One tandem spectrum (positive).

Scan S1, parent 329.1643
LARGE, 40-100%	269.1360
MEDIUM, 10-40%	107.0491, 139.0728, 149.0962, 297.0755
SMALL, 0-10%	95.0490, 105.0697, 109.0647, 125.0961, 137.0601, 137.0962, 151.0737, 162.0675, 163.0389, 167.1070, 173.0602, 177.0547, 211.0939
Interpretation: Small ions: 167.1070 C10H15O2+, 149.0962 C10H13O+, 107.0491 C7H7O+. RT = 154 s

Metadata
Organism listed for the study: Homo sapiens
Acquired on: Q Exactive
Study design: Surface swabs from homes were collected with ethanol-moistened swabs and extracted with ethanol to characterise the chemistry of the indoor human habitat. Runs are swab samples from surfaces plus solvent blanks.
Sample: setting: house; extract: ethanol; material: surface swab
Data set: Homechem LCMS data
Repository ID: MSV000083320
